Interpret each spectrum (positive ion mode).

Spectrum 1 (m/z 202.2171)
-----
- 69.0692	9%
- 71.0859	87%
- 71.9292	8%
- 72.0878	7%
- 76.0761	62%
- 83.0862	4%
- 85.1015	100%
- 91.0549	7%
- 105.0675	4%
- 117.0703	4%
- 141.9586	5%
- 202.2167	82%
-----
Likely formula C12H27NO ([M+H]+, ion C12H28NO+). RT 112 s.

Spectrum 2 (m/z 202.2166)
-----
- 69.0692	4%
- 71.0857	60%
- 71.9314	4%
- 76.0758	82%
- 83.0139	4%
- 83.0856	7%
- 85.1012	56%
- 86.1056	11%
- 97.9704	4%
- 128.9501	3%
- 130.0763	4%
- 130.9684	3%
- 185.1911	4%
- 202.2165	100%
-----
Likely formula C12H27NO ([M+H]+, ion C12H28NO+). RT 104 s.

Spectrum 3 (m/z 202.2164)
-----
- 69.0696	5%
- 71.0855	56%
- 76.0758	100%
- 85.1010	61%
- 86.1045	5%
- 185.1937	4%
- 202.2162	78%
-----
Likely formula C12H27NO ([M+H]+, ion C12H28NO+). RT 120 s.

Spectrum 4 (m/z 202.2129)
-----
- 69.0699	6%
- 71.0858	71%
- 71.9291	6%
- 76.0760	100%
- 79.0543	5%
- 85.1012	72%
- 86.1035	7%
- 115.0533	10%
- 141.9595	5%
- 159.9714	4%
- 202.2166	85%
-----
Likely formula C12H27NO ([M+H]+, ion C12H28NO+). RT 110 s.

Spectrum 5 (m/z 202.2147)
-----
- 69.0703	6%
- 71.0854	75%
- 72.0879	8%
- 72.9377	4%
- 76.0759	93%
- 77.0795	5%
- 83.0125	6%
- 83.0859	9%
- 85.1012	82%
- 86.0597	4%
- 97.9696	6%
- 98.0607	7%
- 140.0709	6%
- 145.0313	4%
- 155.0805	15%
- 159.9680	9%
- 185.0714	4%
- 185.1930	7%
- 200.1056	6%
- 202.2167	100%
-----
Likely formula C12H27NO ([M+H]+, ion C12H28NO+). RT 99 s.

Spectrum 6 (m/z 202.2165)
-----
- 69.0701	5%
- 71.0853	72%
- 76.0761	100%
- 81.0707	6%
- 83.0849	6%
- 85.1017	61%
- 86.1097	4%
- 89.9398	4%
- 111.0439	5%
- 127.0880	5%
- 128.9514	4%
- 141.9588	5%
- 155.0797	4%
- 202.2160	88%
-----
Likely formula C12H27NO ([M+H]+, ion C12H28NO+). RT 103 s.

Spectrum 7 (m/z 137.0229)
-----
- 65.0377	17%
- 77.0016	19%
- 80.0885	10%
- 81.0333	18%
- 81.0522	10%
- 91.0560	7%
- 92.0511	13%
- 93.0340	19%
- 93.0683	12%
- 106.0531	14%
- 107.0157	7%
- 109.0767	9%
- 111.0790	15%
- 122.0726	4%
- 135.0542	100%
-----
Precursor loses CO2 to 93.0340, C2H4O2 to 77.0016. Tentative composition C7H5O3+. Some main peaks are unassigned, so the spectrum may be mixed. RT 109 s.

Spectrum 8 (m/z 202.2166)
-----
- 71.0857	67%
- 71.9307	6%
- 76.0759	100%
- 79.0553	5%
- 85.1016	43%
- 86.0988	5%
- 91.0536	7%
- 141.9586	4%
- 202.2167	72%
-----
Likely formula C12H27NO ([M+H]+, ion C12H28NO+). RT 121 s.

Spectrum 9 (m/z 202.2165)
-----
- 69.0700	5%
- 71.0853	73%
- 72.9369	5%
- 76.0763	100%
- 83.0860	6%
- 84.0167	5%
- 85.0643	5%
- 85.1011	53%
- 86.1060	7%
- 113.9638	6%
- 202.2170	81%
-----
Likely formula C12H27NO ([M+H]+, ion C12H28NO+). RT 118 s.

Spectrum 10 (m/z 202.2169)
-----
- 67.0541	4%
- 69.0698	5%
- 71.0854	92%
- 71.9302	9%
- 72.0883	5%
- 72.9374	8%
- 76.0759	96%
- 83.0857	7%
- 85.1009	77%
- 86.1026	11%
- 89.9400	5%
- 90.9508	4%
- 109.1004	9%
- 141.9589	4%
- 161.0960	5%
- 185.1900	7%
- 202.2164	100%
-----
Likely formula C12H27NO ([M+H]+, ion C12H28NO+). RT 131 s.

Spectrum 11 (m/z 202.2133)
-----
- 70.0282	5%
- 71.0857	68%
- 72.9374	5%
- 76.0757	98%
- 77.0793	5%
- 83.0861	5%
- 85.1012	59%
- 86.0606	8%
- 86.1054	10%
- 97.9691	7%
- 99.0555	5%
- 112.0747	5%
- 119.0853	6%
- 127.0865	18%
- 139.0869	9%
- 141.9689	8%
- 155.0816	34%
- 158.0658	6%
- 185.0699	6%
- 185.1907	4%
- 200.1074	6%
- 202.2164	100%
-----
Likely formula C12H27NO ([M+H]+, ion C12H28NO+). RT 96 s.

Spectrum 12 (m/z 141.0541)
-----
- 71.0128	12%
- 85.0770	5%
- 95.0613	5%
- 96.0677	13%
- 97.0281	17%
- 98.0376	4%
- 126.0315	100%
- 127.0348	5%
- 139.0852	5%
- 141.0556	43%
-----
Tentative composition C7H9O3+. The call may need more than this one scan. RT 127 s.
Structure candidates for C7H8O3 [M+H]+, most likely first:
0.26 Ethyl maltol, CCc1occc(=O)c1O
0.08 3-Methoxy-2-methyl-4H-pyran-4-one, COc1c(C)occc1=O
0.05 3-ethyl-5-hydroxypyran-4-one, CCc1cocc(O)c1=O
0.61 none of these

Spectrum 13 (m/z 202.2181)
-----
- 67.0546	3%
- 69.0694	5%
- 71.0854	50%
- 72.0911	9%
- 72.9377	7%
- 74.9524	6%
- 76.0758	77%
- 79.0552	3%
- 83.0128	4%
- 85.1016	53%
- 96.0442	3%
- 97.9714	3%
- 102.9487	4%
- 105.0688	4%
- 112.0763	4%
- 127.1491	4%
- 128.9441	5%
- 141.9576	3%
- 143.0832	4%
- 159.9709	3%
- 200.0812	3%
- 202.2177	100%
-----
Likely formula C12H27NO ([M+H]+, ion C12H28NO+). RT 111 s.

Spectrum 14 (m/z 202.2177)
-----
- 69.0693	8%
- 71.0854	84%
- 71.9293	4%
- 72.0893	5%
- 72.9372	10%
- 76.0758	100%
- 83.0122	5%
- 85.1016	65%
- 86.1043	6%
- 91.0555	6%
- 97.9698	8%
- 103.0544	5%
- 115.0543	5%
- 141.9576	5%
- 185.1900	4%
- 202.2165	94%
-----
Likely formula C12H27NO ([M+H]+, ion C12H28NO+). RT 109 s.

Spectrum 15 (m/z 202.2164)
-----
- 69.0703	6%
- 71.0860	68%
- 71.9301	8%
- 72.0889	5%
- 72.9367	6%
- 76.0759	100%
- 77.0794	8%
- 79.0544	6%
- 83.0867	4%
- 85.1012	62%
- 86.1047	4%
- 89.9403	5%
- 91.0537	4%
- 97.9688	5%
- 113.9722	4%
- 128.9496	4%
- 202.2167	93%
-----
Likely formula C12H27NO ([M+H]+, ion C12H28NO+). RT 108 s.

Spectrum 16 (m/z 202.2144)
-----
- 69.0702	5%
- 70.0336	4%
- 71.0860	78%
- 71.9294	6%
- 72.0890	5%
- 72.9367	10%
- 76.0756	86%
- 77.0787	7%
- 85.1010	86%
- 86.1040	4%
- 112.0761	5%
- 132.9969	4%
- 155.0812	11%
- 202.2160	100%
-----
Likely formula C12H27NO ([M+H]+, ion C12H28NO+). This scan alone may not settle the call. RT 102 s.

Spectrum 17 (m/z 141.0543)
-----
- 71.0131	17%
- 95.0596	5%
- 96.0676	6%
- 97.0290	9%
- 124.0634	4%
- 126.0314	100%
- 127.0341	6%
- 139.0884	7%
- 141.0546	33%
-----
Fragments with one fitting formula: 97.0290 C5H5O2+, 71.0131 C3H3O2+. Ranked ion formulas (unconfirmed): C7H9O3+, score 0.66. The first would be C7H8O3 as [M+H]+. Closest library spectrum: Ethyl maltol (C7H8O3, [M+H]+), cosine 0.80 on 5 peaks; too weak to name it. RT 129 s.

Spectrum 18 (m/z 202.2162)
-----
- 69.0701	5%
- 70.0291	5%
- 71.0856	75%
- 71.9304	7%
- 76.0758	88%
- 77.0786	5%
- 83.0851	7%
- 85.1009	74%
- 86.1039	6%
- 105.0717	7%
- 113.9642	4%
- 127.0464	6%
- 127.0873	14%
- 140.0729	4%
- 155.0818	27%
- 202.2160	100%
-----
Likely formula C12H27NO ([M+H]+, ion C12H28NO+). RT 97 s.

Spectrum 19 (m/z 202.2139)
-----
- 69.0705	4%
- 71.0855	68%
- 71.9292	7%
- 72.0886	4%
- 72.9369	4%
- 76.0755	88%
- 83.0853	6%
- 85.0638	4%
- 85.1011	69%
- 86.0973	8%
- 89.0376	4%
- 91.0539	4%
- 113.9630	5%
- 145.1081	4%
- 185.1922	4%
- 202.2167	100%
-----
Formula: undetermined. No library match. RT 105 s.

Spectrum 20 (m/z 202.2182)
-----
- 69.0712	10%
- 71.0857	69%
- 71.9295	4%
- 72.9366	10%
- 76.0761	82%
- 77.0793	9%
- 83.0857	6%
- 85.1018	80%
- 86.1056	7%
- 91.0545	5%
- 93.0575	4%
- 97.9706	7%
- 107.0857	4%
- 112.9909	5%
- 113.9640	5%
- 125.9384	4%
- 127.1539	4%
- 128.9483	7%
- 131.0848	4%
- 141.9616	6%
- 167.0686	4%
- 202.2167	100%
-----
Likely formula C12H27NO ([M+H]+, ion C12H28NO+). RT 114 s.

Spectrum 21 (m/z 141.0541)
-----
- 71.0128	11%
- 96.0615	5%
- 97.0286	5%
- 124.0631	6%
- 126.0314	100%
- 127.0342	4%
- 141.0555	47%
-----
Tentative composition C7H9O3+. The call may need more than this one scan. RT 128 s.
Structure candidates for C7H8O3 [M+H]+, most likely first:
0.26 Ethyl maltol, CCc1occc(=O)c1O
0.08 3-Methoxy-2-methyl-4H-pyran-4-one, COc1c(C)occc1=O
0.05 3-ethyl-5-hydroxypyran-4-one, CCc1cocc(O)c1=O
0.61 none of these

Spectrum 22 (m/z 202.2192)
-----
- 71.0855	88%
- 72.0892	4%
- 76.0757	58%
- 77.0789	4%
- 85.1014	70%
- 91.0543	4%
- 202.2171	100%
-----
Formula: undetermined. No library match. RT 134 s.

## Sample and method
Sample origin: Penicillium chrysogenum
Mass spectrometer: impact II
Preparation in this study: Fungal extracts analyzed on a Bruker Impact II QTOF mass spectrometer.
Material: fungal extract
Data set: Set of Amazonian fungal strains part 3
Repository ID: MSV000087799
